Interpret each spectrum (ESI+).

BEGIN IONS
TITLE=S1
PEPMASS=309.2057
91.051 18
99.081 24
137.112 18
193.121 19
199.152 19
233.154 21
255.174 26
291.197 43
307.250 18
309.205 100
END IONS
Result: Best ion formula, uncertain: C18H29O4+. Much of the strong signal is not assigned to this ion. RT 4.7 min.

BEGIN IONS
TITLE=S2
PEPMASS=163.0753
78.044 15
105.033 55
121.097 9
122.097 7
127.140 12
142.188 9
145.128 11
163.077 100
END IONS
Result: Ranked ion formulas (unconfirmed): C10H11O2+ 0.34. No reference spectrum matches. RT 4.7 min.

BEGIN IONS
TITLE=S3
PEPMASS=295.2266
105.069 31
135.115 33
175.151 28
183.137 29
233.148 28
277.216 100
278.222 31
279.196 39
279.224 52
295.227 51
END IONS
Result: Ion formula C18H31O3+; adduct and structure open. Much of the strong signal is not assigned to this ion. RT 4.8 min.

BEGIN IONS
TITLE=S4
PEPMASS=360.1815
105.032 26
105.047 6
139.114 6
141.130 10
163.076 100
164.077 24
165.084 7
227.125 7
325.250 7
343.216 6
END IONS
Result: Best ion formula, uncertain: C20H26NO5+. Estimated probability 0.89. RT 5.0 min.
Peak assignments: 163.076: C10H11O2+

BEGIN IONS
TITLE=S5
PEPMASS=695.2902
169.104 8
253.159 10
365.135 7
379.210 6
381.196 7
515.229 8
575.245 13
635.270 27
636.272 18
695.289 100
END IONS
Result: Best ion formula, uncertain: C32H48NaO15+. Estimated probability 0.80. RT 5.0 min.
Peak assignments: 253.159: C18H21O+; 515.229: C19H40NaO14+; 575.245: C28H40NaO11+; 636.272: C30H45NaO13+•; 695.289: C32H48NaO15+ precursor

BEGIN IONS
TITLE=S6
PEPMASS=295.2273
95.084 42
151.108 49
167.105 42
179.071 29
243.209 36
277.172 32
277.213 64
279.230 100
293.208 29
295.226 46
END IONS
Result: Best ion formula, uncertain: C18H31O3+. This scan alone may not settle the call. Much of the strong signal is not assigned to this ion. RT 5.2 min.

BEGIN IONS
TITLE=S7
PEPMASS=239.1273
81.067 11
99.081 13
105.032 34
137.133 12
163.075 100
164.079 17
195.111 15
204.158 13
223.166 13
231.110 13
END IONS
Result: Best ion formula, uncertain: C13H19O4+. Estimated probability 0.57. RT 5.2 min.
Structure candidates for C13H18O4 [M+H]+, most likely first: 1-(2-hydroxypropoxy)propan-2-yl benzoate, CC(O)COCC(C)OC(=O)c1ccccc1, p=0.32; 1-(1-hydroxypropan-2-yloxy)propan-2-yl benzoate, CC(CO)OCC(C)OC(=O)c1ccccc1, p=0.04; not listed, p=0.64
Peak assignments: 99.081: C6H11O+; 105.032: C7H5O+; 137.133: C10H17+; 163.075: C10H11O2+ (C3H8O2 lost)

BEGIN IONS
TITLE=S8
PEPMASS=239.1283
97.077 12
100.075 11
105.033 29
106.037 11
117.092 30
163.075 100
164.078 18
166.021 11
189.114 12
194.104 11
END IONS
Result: Ion C13H19O4+, likely [M+H]+ of C13H18O4; structure open. Estimated probability 0.82. RT 5.3 min.
Structure candidates for C13H18O4 [M+H]+, most likely first: 1-(2-hydroxypropoxy)propan-2-yl benzoate, CC(O)COCC(C)OC(=O)c1ccccc1, p=0.38; 1-(1-hydroxypropan-2-yloxy)propan-2-yl benzoate, CC(CO)OCC(C)OC(=O)c1ccccc1, p=0.08; not listed, p=0.54
Peak assignments: 105.033: C7H5O+; 117.092: C6H13O2+; 163.075: C10H11O2+ (C3H8O2 lost)

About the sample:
Sample origin: Homo sapiens
Acquired on: maXis
Preparation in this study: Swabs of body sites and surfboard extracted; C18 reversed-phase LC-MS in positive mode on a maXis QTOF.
Material: skin swab: Mouth
Method: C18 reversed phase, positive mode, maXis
Title: Surferbiome Ireland
Keywords: surfer, american gut
